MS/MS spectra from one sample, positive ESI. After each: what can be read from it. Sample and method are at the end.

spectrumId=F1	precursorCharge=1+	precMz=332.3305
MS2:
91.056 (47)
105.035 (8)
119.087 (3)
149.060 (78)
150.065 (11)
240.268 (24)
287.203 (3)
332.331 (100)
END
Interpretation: Ion formula probably C23H42N+. This scan alone may not settle the call. Eluted at 442 s.

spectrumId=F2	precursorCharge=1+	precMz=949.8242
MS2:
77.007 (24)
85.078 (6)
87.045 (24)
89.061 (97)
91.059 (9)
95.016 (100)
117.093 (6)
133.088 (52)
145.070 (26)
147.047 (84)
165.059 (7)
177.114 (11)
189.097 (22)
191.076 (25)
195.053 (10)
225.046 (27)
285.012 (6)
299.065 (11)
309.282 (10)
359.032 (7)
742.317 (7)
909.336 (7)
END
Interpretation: Ion formula probably C57H109N2O8+. This ion alone may not settle the call. Eluted at 463 s.

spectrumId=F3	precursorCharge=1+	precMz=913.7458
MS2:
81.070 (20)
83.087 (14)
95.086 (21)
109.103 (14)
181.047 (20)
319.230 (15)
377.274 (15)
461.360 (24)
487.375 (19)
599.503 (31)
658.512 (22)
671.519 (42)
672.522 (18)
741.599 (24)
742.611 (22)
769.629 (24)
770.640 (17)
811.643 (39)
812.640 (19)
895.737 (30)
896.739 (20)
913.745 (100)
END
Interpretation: Ion formula probably C55H102NaO8+. This scan alone may not settle the call. Eluted at 458 s.

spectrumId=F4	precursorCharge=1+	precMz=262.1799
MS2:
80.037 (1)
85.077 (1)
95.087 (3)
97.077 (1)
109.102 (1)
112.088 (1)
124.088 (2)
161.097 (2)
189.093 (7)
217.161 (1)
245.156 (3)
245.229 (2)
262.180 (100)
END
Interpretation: Ion formula probably C16H24NO2+. Eluted at 437 s.

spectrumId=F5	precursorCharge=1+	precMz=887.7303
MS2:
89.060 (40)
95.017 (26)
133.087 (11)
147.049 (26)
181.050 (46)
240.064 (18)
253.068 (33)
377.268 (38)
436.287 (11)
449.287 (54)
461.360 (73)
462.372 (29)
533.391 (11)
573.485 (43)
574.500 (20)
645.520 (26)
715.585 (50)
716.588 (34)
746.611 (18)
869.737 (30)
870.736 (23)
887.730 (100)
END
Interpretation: Fragments with one fitting formula: 133.087 C6H13O3+, 89.060 C4H9O2+. Often a marker: 133.087 (polyethylene glycol unit), 89.060 (polyethylene glycol unit); isomers are possible. Eluted at 462 s.

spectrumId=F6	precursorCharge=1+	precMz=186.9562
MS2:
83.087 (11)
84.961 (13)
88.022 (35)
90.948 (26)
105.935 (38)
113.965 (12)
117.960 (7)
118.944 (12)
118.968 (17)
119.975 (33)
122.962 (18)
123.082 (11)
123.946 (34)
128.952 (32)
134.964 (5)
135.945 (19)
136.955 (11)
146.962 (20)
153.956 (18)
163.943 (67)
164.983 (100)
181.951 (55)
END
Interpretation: Likely inorganic or metal-containing ion. Confidence 0.80. Eluted at 540 s.

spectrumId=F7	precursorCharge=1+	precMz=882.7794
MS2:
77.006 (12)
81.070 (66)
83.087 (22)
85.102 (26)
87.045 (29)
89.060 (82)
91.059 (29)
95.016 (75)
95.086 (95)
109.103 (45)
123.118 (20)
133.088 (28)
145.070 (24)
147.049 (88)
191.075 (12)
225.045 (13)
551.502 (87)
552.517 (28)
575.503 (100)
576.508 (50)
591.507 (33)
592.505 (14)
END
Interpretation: Fragments with one fitting formula: 95.086 C7H11+, 89.060 C4H9O2+, 81.070 C6H9+. Often a marker: 89.060 (polyethylene glycol unit); isomers are possible. Eluted at 462 s.

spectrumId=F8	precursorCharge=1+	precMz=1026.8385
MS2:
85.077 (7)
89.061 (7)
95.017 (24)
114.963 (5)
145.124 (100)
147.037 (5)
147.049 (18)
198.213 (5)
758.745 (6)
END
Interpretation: Fragments with one fitting formula: 89.061 C4H9O2+, 85.077 C4H9N2+. Eluted at 416 s.

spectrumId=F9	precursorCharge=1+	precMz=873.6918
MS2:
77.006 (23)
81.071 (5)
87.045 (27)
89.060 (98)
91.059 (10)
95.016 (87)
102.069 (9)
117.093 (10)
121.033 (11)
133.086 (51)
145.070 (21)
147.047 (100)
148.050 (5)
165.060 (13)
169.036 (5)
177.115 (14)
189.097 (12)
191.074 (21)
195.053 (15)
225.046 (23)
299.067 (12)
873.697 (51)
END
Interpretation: Fragments with one fitting formula: 89.060 C4H9O2+, 87.045 C4H7O2+. Often a marker: 89.060 (polyethylene glycol unit); isomers are possible. Eluted at 463 s.

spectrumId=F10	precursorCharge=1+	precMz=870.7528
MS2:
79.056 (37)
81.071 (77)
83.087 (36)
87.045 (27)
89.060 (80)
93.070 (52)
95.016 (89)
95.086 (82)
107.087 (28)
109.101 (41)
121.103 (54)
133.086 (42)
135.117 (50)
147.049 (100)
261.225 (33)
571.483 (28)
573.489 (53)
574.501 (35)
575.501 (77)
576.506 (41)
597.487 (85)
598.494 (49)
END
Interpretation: Fragments with one fitting formula: 135.117 C10H15+, 109.101 C8H13+, 95.086 C7H11+, 93.070 C7H9+, 89.060 C4H9O2+. Often a marker: 89.060 (polyethylene glycol unit); isomers are possible. Eluted at 397 s.

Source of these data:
Source given for the study: environmental samples
Instrument: Q-Exactive
Preparation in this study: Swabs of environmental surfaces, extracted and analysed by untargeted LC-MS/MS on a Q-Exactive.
Material: environmental swab
Setting: human habitat
Data set: MS Human Habitat Group 2
Accession: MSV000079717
